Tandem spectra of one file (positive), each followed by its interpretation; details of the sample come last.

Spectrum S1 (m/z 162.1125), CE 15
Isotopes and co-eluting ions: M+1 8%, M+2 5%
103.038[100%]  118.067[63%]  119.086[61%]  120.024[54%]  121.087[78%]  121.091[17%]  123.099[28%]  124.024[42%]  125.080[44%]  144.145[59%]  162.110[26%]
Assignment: Tentative composition C7H16NO3+. Some main peaks are unassigned, so the spectrum may be mixed. It comes off at 7.6 min.

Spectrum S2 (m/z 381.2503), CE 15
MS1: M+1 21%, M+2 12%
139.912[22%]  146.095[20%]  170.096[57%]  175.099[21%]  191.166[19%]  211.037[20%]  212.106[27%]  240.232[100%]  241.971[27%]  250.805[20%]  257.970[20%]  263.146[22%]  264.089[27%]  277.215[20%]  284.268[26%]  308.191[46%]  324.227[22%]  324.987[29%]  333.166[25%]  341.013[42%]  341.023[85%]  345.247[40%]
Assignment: Mass differences fit C2H8NO4P to 240.232. It comes off at 7.3 min.

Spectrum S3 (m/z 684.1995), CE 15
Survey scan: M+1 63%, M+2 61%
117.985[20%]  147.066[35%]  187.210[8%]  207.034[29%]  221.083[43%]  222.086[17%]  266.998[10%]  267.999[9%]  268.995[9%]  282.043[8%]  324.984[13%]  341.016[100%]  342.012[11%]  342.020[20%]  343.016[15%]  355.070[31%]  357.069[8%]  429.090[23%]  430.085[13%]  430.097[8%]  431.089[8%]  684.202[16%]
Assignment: Likely siloxane background ion. It comes off at 7.5 min.

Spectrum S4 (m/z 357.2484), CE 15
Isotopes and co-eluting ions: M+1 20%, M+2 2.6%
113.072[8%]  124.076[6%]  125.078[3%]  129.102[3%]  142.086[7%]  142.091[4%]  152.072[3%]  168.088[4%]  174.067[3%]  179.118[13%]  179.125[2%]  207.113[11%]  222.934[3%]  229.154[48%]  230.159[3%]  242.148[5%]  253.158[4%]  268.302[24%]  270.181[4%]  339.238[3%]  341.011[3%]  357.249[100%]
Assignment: Small ions: 142.086 C7H12NO2+, 124.076 C7H10NO+, 113.072 C5H9N2O+. It comes off at 7.5 min.

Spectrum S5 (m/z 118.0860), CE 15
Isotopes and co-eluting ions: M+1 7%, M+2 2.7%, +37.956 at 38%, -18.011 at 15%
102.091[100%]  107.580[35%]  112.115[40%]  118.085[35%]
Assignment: Tentative composition C5H12NO2+. A better scan would help confirm this. It comes off at 7.5 min.

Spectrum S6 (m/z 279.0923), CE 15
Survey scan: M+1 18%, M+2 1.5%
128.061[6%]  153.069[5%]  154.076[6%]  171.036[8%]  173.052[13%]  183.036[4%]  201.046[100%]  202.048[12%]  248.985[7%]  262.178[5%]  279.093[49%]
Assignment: Tentatively Triphenylphosphine oxide, O=P(c1ccccc1)(c1ccccc1)c1ccccc1 (C18H15OP, [M+H]+). It comes off at 7.5 min.
Structure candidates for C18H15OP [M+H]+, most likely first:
Triphenylphosphine oxide, O=P(c1ccccc1)(c1ccccc1)c1ccccc1, p=70%
none of these, p=30%
Peak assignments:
279.093 = precursor
201.046 = C12H10OP+ loss of C6H6

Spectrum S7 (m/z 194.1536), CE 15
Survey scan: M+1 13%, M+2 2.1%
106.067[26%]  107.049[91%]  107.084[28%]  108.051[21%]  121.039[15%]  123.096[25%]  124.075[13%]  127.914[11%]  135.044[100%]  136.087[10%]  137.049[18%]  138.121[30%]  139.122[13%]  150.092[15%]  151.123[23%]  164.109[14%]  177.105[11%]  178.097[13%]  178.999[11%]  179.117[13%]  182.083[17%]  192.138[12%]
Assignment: Tentative composition C12H20NO+. The call may need more than this one scan. Some main peaks are unassigned, so the spectrum may be mixed. It comes off at 7.6 min.

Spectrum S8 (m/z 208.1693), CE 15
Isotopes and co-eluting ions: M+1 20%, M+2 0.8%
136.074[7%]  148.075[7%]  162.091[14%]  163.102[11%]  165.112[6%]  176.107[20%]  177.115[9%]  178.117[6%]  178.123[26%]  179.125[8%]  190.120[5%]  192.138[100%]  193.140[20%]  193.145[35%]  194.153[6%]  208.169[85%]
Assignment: Tentative composition C13H22NO+. A better scan would help confirm this. It comes off at 7.3 min.
Peak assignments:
208.169 = precursor
193.145 = C12H19NO+•
192.138 = C12H18NO+ loss of CH4
178.123 = C11H16NO+ loss of C2H6

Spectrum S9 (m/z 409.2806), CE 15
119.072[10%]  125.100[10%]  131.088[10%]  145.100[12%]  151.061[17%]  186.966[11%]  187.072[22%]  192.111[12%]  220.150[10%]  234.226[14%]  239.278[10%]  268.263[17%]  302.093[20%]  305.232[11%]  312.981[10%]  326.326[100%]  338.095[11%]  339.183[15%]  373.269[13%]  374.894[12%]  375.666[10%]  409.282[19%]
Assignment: Small ions: 151.061 C6H7N4O+. The spectrum may be mixed. It comes off at 6.8 min.

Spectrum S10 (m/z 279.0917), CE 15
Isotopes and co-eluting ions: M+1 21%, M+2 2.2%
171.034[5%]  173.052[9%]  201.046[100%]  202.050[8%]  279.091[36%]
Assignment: Tentatively Triphenylphosphine oxide, O=P(c1ccccc1)(c1ccccc1)c1ccccc1 (C18H15OP, [M+H]+). A better scan would help confirm this. It comes off at 8.1 min.
Structure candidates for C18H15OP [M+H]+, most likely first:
Triphenylphosphine oxide, O=P(c1ccccc1)(c1ccccc1)c1ccccc1, p=70%
none of these, p=30%
Peak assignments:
279.091 = precursor
201.046 = C12H10OP+ loss of C6H6

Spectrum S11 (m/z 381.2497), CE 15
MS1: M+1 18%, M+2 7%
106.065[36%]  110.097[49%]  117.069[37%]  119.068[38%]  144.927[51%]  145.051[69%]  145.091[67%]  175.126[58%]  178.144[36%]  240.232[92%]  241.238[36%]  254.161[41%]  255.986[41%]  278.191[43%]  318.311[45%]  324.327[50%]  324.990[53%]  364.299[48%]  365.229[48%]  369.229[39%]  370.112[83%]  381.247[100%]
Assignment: Mass differences fit C2H8NO4P to 240.232. Small ions: 145.051 C7H5N4+, 110.097 C7H12N+, 106.065 C7H8N+. It comes off at 7.0 min.

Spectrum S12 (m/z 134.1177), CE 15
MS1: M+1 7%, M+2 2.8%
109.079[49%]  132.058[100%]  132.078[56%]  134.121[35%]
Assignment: Tentative composition C6H16NO2+. A better scan would help confirm this. Some main peaks are unassigned, so the spectrum may be mixed. It comes off at 6.6 min.

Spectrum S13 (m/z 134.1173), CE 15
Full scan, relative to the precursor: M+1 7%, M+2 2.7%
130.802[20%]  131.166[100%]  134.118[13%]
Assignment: Tentative composition C6H16NO2+. A better scan would help confirm this. Some main peaks are unassigned, so the spectrum may be mixed. It comes off at 7.8 min.

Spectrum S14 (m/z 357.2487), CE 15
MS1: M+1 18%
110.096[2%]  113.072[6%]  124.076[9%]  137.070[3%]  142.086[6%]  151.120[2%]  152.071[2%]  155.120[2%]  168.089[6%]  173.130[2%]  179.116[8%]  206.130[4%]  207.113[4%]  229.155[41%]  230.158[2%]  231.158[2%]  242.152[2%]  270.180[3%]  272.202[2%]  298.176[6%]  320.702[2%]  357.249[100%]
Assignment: Mass differences fit C3H9N to 298.176. Small ions: 152.071 C8H10NO2+, 142.086 C7H12NO2+, 113.072 C5H9N2O+, 110.096 C7H12N+. Candidate ion formulas, none certain: C17H33N4O4+ (57% of fragment height). It comes off at 8.3 min.

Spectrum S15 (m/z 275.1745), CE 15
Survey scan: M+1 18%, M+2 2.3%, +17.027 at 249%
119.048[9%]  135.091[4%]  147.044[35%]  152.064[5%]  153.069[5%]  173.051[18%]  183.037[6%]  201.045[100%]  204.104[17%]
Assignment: Ion formula C16H23N2O2+; adduct and structure open. Another ion of the same compound would help confirm this. Some main peaks are unassigned, so the spectrum may be mixed. It comes off at 7.3 min.

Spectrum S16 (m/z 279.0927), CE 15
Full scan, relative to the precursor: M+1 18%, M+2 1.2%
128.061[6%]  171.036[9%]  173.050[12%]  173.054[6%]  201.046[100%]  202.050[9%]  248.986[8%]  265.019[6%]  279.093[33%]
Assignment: Tentatively Triphenylphosphine oxide, O=P(c1ccccc1)(c1ccccc1)c1ccccc1 (C18H15OP, [M+H]+). A better scan would help confirm this. It comes off at 7.0 min.
Structure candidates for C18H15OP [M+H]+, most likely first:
Triphenylphosphine oxide, O=P(c1ccccc1)(c1ccccc1)c1ccccc1, p=54%
none of these, p=46%
Peak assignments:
279.093 = precursor
201.046 = C12H10OP+ loss of C6H6

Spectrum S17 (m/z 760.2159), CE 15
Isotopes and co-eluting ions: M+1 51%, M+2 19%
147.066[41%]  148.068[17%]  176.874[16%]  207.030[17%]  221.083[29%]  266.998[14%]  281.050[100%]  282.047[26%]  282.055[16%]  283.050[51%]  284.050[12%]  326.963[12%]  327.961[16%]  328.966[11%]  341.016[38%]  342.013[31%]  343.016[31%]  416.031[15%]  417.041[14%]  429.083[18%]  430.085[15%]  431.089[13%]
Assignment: Likely siloxane background ion. It comes off at 7.9 min.

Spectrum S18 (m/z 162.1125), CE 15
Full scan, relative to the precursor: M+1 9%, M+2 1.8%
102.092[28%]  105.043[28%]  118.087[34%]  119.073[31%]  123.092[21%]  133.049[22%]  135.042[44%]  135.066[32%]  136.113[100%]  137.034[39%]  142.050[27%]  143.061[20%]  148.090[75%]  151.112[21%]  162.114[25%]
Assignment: Tentative composition C7H16NO3+. Another ion of the same compound would help confirm this. Some main peaks are unassigned, so the spectrum may be mixed. It comes off at 7.0 min.

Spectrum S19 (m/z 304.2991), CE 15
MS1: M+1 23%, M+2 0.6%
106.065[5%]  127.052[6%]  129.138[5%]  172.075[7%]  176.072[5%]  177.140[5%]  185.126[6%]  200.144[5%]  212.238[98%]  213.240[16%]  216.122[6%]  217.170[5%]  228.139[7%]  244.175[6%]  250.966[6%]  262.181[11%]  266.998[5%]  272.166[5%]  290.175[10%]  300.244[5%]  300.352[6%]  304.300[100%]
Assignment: Tentatively Benzododecinium, CCCCCCCCCCCC[N+](C)(C)Cc1ccccc1 or a related isomer (C21H38N, [M]+). Likely class: Benzene and substituted derivatives. It comes off at 7.4 min.
Structure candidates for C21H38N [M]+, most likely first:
Benzododecinium, CCCCCCCCCCCC[N+](C)(C)Cc1ccccc1, p=56%
none of these, p=44%
Peak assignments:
304.300 = precursor
212.238 = C14H30N+ loss of C7H8
106.065 = C7H8N+

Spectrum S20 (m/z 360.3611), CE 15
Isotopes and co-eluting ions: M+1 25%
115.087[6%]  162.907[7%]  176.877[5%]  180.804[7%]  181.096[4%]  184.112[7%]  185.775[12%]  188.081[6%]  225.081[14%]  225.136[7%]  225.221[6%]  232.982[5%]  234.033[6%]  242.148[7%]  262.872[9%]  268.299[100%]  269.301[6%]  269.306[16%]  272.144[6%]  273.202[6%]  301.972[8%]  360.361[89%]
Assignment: Tentatively Cetalkonium, CCCCCCCCCCCCCCCC[N+](C)(C)Cc1ccccc1 or a related isomer (C25H46N, [M]+). Likely class: Benzene and substituted derivatives. It comes off at 8.2 min.
Structure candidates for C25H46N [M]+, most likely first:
Cetalkonium, CCCCCCCCCCCCCCCC[N+](C)(C)Cc1ccccc1, p=59%
none of these, p=41%
Peak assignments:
360.361 = precursor
268.299 = C18H38N+ loss of C7H8

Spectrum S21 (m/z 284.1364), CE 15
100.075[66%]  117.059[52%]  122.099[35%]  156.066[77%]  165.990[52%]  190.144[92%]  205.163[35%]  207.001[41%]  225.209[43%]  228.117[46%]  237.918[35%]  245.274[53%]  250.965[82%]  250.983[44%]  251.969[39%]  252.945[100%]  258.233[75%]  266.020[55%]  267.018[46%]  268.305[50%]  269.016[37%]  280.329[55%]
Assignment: Unknown. The spectrum may be mixed. It comes off at 7.3 min.

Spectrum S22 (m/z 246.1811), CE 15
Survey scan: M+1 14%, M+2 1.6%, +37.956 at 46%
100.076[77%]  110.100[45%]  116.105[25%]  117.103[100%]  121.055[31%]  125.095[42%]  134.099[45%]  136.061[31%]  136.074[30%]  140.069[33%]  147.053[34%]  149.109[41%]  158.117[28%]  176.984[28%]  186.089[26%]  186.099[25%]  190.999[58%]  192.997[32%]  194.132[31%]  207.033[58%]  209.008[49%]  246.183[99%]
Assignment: Small ions: 100.076 C5H10NO+. It comes off at 7.3 min.

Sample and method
MS platform: Waters SYNAPT G2-S
